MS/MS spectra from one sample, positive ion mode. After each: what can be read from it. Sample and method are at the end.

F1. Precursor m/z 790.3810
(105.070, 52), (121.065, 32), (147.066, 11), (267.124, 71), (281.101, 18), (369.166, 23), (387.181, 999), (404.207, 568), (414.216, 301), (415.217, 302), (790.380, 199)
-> Tentative composition C44H56NO12+. This ion alone may not settle the call. (p = 0.74). Observed at 0.5 min.
Assigned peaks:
105.070: C8H9+
267.124: C14H19O5+
387.181: C22H27O6+
404.207: C22H30NO6+
414.216: C28H30O3+•
415.217: C17H35O11+
790.380: precursor

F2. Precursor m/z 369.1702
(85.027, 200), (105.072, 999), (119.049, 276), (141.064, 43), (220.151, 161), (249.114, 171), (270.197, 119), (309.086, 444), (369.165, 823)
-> The ion is C22H25O5+. This scan alone may not settle the call. Observed at 0.5 min.

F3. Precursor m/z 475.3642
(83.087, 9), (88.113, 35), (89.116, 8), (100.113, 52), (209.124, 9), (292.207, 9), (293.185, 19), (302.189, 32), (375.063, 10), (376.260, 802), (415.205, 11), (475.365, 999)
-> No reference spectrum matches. Formula candidates: C27H47N4O3+ (74% of fragment height). Small ions: 100.113 C6H14N+. Observed at 0.6 min.

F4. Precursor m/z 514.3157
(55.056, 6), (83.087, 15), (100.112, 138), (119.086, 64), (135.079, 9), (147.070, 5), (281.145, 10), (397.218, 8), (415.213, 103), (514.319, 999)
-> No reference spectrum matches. Formula candidates: C30H44NO6+ (83% of fragment height). Under C30H44NO6+: peaks explained: 415.213 C24H31O6+, 397.218 C28H29O2+, 135.079 C9H11O+, 119.086 C9H11+, 100.112 C6H14N+, 83.087 C6H11+. Observed at 0.6 min.

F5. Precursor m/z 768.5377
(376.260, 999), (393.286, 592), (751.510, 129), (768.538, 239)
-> Tentative composition C42H70N7O6+. This ion alone may not settle the call. (p = 0.75). Observed at 0.6 min.
Assigned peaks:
393.286: C21H37N4O3+
751.510: C42H67N6O6+ loss of NH3
768.538: precursor

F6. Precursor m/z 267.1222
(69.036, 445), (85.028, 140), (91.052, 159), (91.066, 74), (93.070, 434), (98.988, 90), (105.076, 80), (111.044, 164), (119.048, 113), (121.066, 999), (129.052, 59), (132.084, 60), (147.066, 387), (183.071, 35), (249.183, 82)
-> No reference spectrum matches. No formula scored well. Small ions: 111.044 C6H7O2+, 93.070 C7H9+, 85.028 C4H5O2+. Observed at 0.6 min.

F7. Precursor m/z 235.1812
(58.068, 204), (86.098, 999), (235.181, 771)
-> The ion is C14H23N2O+. This scan alone may not settle the call. Some main peaks are unassigned, so the spectrum may be mixed. Observed at 0.6 min.

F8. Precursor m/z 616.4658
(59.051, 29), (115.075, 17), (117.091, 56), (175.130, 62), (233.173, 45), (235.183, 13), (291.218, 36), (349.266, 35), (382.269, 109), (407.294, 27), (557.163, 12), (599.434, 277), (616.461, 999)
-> [M+NH4]+ of C30H62O11; best candidate, uncertain: PPG (10), CC(O)COC(C)COC(C)COC(C)COC(C)COC(C)COC(C)COC(C)COC(C)COC(C)CO. Likely class: Organooxygen compounds. This scan alone may not settle the call. (p = 0.62). Observed at 0.6 min.
Assigned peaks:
115.075: C6H11O2+
117.091: C6H13O2+
599.434: C30H63O11+ loss of NH3
616.461: precursor
Structure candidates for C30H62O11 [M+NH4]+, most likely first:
PPG (10), CC(O)COC(C)COC(C)COC(C)COC(C)COC(C)COC(C)COC(C)COC(C)COC(C)CO 62%
CC(O)COC(C)COC(C)COC(C)COC(C)COCC(C)OCC(C)OCC(C)OCC(C)OCC(C)O 10%
something else 28%

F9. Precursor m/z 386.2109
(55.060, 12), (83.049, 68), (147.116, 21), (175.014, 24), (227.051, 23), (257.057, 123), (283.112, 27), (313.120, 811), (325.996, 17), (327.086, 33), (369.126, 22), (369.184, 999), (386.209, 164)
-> Tentative composition C19H33NO5P+. (p = 0.57). Observed at 0.8 min.
Assigned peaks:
83.049: C5H7O+
257.057: C11H14O5P+ loss of C8H19N
313.120: C15H22O5P+ loss of C4H11N
369.184: C19H30O5P+ loss of NH3
386.209: precursor

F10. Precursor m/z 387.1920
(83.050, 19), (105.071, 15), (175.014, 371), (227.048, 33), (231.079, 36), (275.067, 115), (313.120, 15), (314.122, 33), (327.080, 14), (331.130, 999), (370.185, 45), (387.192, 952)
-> Tentative composition C21H27N2O5+. This scan alone may not settle the call. (p = 0.73). Observed at 0.8 min.
Assigned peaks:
275.067: C13H11N2O5+ loss of C8H16
331.130: C17H19N2O5+ loss of C4H8
387.192: precursor

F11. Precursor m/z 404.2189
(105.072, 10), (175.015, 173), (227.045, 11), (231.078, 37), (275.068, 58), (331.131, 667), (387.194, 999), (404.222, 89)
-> Reads as metal adduct ion. (p = 0.57). Observed at 0.8 min.

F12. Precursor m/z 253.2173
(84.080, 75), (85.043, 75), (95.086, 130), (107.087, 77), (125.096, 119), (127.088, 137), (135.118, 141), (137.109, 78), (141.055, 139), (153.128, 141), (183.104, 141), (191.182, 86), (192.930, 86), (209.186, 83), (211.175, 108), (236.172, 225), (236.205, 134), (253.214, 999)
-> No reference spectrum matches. No formula scored well. Small ions: 153.128 C10H17O+, 107.087 C8H11+, 95.086 C7H11+. Observed at 0.8 min.

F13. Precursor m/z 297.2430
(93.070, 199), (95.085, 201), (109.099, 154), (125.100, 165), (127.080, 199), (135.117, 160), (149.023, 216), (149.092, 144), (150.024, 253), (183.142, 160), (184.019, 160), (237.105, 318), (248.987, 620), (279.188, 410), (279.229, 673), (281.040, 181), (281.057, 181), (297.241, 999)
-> The ion is C18H33O3+. Observed at 0.8 min.

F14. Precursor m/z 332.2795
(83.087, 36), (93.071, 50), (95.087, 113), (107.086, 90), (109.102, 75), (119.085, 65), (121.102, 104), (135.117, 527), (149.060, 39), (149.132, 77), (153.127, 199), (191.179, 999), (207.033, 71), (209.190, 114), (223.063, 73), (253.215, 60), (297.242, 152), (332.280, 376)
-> Ion C18H38NO4+, likely [M+NH4]+ of C18H34O4; structure open. Observed at 0.9 min.

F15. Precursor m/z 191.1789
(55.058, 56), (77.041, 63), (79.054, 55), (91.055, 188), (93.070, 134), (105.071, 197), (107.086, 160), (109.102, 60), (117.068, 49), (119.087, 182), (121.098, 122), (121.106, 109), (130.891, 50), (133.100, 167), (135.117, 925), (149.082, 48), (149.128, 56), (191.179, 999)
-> The ion is C14H23+. This scan alone may not settle the call. (p = 0.96). Observed at 0.9 min.
Assigned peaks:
79.054: C6H7+ loss of C8H16
91.055: C7H7+ loss of C7H16
93.070: C7H9+ loss of C7H14
107.086: C8H11+ loss of C6H12
109.102: C8H13+ loss of C6H10
133.100: C10H13+ loss of C4H10
135.117: C10H15+ loss of C4H8
191.179: precursor

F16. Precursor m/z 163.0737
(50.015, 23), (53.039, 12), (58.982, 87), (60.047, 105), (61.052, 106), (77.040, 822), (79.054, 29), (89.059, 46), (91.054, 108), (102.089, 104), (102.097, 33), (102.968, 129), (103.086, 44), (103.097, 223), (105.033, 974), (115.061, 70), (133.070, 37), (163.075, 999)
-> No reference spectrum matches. Formula candidates: C6H7N6+ (46% of fragment height). Small ions: 103.097 C3H11N4+, 91.054 C7H7+. Observed at 0.9 min.

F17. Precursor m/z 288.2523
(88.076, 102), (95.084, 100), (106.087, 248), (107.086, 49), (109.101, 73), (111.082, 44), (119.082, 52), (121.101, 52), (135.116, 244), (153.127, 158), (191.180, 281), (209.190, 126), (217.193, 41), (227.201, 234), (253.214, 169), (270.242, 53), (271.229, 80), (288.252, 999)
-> Tentatively Lauryl diethanolamide, CCCCCCCCCCCC(=O)N(CCO)CCO or a related isomer (C16H33NO3, [M+H]+). (p = 0.63). Observed at 0.9 min.
Assigned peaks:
88.076: C4H10NO+
95.084: C7H11+ loss of C9H23NO3
107.086: C8H11+ loss of C8H23NO3
109.101: C8H13+ loss of C8H21NO3
121.101: C9H13+ loss of C7H21NO3
135.116: C10H15+ loss of C6H19NO3
153.127: C10H17O+ loss of C6H17NO2
191.180: C14H23+ loss of C2H11NO3
209.190: C14H25O+ loss of C2H9NO2
217.193: C16H25+ loss of H9NO3
227.201: C14H27O2+ loss of C2H7NO
253.214: C16H29O2+ loss of H2O + NH3
270.242: C16H32NO2+ loss of H2O
288.252: precursor
Structure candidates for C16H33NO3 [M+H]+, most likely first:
Lauryl diethanolamide, CCCCCCCCCCCC(=O)N(CCO)CCO 63%
something else 37%

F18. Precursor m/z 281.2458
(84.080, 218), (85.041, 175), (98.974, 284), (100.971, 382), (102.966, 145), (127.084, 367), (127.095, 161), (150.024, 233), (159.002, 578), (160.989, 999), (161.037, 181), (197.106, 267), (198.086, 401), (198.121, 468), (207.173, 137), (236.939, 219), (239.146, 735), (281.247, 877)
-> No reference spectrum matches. No formula scored well. Observed at 1.0 min.

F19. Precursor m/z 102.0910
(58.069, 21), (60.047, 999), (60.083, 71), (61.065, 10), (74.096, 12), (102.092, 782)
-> Tentative composition C5H12NO+. Observed at 1.0 min.

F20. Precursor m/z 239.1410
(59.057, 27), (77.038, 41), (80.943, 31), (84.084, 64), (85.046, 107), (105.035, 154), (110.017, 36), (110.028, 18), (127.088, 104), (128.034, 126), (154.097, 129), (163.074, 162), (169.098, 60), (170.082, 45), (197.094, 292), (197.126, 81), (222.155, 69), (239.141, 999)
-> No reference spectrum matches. No formula scored well. Losses from the precursor: C3H6 to 197.094. Observed at 1.0 min.

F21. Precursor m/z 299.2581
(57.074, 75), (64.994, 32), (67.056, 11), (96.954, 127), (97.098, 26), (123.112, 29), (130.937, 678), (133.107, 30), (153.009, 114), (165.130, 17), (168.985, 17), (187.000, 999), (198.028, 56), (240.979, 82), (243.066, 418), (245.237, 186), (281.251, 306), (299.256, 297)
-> The ion is C18H35O3+. This scan alone may not settle the call. Some main peaks are unassigned, so the spectrum may be mixed. Observed at 1.0 min.

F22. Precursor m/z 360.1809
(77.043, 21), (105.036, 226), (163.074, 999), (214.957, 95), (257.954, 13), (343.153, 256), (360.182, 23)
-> Tentatively Di(propylene glycol) dibenzoate, CC(COCC(C)OC(=O)c1ccccc1)OC(=O)c1ccccc1 or a related isomer (C20H22O5, [M+NH4]+). (p = 0.58). Observed at 1.0 min.
Assigned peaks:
163.074: C10H11O2+ loss of C10H15NO3
343.153: C20H23O5+ loss of NH3
360.182: precursor
Structure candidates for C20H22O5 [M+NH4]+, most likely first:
Di(propylene glycol) dibenzoate, CC(COCC(C)OC(=O)c1ccccc1)OC(=O)c1ccccc1 40%
3-(3-benzoyloxypropoxy)propyl benzoate, O=C(OCCCOCCCOC(=O)c1ccccc1)c1ccccc1 8%
2-(2-benzoyloxypropoxy)propyl benzoate, CC(COC(=O)c1ccccc1)OCC(C)OC(=O)c1ccccc1 4%
2-(1-benzoyloxypropan-2-yloxy)propyl benzoate, CC(COC(=O)c1ccccc1)OC(C)COC(=O)c1ccccc1 3%
something else 45%

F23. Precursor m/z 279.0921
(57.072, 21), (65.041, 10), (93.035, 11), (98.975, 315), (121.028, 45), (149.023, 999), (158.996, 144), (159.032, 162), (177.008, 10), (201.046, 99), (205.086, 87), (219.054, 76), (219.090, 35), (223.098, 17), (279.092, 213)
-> The ion is C18H16OP+. Some main peaks are unassigned, so the spectrum may be mixed. Observed at 1.1 min.

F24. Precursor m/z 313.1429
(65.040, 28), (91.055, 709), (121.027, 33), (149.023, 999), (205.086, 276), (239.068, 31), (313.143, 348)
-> [M+H]+ of C19H20O4; probably Benzyl butyl phthalate, CCCCOC(=O)c1ccccc1C(=O)OCc1ccccc1 or a near isomer. (p = 0.81). Observed at 1.1 min.
Assigned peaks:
91.055: C7H7+
149.023: C8H5O3+ loss of C11H16O
205.086: C12H13O3+ loss of C7H8O
313.143: precursor
Structure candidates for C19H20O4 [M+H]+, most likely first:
Benzyl butyl phthalate, CCCCOC(=O)c1ccccc1C(=O)OCc1ccccc1 45%
something else 55%

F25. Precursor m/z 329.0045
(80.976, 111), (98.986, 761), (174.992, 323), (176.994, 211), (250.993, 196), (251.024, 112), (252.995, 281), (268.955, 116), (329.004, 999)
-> Tentative composition C10H14KN2O4S2+. This scan alone may not settle the call. Observed at 1.1 min.

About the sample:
Organism or sample type: Homo sapiens
Material: plasma
Study: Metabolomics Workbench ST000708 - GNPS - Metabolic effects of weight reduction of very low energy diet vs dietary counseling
